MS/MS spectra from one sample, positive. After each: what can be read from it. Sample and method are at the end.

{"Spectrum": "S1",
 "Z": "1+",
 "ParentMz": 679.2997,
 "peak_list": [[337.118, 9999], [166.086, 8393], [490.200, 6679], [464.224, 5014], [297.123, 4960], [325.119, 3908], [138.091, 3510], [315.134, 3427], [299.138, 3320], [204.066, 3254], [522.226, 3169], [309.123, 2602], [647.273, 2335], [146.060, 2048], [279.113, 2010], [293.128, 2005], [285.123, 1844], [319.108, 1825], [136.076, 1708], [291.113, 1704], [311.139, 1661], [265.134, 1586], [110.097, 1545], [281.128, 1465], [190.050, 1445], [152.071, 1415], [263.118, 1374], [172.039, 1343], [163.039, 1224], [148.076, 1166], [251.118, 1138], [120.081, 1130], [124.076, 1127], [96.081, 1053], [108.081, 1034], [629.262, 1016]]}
Assigned ions: 337.118 C19H17N2O4+, 325.119 C18H17N2O4+, 315.134 C17H19N2O4+, 297.123 C17H17N2O3+, 166.086 C9H12NO2+, 138.091 C8H12NO+. Tentatively Hv-NCC-1, COC(=O)C1C(=O)c2c([nH]c(Cc3[nH]c(C=O)c(C)c3CCO)c2C)C1c1[nH]c(CC2NC(=O)C(C(O)CO)=C2C)c(C)c1CCC(=O)O (C35H42N4O10, [M+H]+). RT = 9.1 min.
Possible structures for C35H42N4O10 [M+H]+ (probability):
  Hv-NCC-1, COC(=O)C1C(=O)c2c([nH]c(Cc3[nH]c(C=O)c(C)c3CCO)c2C)C1c1[nH]c(CC2NC(=O)C(C(O)CO)=C2C)c(C)c1CCC(=O)O, p=0.58
  something else, p=0.42

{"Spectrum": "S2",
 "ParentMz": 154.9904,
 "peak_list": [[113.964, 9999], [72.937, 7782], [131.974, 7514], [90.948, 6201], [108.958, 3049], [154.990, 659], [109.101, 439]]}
Likely inorganic or metal-containing ion. RT = 9.9 min

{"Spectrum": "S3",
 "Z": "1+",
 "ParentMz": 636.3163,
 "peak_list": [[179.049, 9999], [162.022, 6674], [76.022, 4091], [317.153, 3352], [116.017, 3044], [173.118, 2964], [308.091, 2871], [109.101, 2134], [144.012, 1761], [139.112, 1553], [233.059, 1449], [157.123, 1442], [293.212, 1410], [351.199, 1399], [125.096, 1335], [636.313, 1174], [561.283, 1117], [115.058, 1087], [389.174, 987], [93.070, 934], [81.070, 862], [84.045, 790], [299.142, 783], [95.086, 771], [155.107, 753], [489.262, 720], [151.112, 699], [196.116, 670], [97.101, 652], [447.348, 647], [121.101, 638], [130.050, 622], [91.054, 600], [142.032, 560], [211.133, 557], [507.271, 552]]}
Ion C28H50N3O11S+, likely [M+H]+ of C28H49N3O11S; structure open. Likely class: Carboxylic acids and derivatives. RT = 9.6 min

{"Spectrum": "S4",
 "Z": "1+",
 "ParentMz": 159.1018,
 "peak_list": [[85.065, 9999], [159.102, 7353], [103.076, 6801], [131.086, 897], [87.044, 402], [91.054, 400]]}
Ion C8H15O3+, likely [M+H]+ of C8H14O3; structure open. RT = 8.9 min.
Possible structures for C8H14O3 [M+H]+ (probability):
  oxolan-2-ylmethyl propanoate, CCC(=O)OCC1CCCO1, p=0.41
  3-oxopropyl 3-methylbutanoate, CC(C)CC(=O)OCCC=O, p=0.04
  something else, p=0.55

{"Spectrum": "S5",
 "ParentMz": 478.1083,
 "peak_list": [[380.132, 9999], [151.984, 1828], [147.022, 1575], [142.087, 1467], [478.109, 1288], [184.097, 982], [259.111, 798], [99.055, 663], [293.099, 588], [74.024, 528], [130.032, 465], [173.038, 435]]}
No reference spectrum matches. Formula: undetermined. Neutral losses: H3PO4 to 380.132. Small ions: 142.087 C7H12NO2+, 99.055 C4H7N2O+, 74.024 C2H4NO2+. RT = 9.7 min

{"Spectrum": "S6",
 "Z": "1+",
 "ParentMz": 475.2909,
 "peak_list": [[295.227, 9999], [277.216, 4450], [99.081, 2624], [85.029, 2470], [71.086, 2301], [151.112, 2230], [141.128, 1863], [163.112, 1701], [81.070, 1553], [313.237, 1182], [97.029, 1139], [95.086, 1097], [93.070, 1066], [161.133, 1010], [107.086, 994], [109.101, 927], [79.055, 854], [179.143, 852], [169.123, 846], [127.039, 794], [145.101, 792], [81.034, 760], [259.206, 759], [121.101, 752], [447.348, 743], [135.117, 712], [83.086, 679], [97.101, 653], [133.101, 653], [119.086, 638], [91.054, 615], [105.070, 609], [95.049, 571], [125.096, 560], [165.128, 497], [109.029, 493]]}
Best ion formula, uncertain: C24H43O9+. RT = 9.5 min

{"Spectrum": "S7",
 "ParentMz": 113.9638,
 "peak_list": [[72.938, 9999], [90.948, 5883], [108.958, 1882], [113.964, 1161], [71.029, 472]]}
Reads as iron adduct ion (FeC2H4NO+). RT = 9.6 min

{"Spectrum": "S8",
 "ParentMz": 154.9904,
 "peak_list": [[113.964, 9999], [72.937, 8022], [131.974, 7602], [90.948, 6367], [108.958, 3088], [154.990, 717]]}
Likely inorganic or metal-containing ion. RT = 9.6 min

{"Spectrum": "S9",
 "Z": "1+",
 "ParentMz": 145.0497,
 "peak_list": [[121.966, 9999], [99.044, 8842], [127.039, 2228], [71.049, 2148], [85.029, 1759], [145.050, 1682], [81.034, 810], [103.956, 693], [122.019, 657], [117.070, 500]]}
Assigned ions: 127.039 C6H7O3+, 99.044 C5H7O2+, 71.049 C4H7O+. Composition C6H9O4+; not identified further. RT = 9.7 min

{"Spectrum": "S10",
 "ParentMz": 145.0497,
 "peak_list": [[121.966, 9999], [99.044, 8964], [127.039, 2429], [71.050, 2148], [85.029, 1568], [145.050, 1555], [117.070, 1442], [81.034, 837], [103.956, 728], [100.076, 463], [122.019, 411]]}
Composition C6H9O4+; not identified further. RT = 10.0 min

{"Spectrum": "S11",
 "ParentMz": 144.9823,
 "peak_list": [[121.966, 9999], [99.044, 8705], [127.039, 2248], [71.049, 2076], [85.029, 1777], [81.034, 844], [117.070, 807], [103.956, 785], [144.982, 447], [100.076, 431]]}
Likely inorganic or metal-containing ion. A better scan would help confirm this. RT = 10.0 min

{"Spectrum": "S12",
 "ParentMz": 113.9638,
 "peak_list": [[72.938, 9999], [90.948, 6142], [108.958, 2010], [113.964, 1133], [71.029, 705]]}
Reads as iron adduct ion (FeC2H4NO+). RT = 9.8 min

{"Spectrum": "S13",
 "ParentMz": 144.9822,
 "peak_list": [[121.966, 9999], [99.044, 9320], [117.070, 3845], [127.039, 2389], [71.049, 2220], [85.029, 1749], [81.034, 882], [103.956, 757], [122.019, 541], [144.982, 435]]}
Likely inorganic or metal-containing ion. A better scan would help confirm this. RT = 9.8 min

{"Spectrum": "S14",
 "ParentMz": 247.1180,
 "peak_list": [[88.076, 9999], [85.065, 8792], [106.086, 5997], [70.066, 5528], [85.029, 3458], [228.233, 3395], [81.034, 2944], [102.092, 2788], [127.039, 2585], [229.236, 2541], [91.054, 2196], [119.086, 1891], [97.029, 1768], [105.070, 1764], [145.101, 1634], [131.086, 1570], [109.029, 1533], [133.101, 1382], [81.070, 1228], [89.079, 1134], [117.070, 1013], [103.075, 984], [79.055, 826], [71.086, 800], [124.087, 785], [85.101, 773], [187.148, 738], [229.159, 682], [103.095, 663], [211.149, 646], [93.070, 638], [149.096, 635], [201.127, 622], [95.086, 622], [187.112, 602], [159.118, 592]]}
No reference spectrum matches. Formula: undetermined. Neutral losses: C6H10O5 to 85.065. Small ions: 106.086 C4H12NO2+, 88.076 C4H10NO+, 85.065 C5H9O+, 85.029 C4H5O2+, 70.066 C4H8N+. Possible markers: 70.066 (proline immonium). RT = 9.0 min

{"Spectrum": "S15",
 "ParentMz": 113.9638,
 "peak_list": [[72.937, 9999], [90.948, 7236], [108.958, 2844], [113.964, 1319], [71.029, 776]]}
Reads as iron adduct ion (FeC2H4NO+). RT = 9.9 min

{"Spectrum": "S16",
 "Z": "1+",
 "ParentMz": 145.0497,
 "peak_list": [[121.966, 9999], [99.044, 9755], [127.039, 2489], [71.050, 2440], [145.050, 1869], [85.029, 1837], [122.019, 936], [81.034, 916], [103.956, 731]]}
Composition C6H9O4+; not identified further. RT = 9.5 min

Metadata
Organism: Solanum lycopersicum
Instrument: Q Exactive
This injection: material: Core; extract: methanol-water (1:1); method: Scherzo column, positive ESI, Q Exactive
Data set: Tomato Endophyte Positive Mode
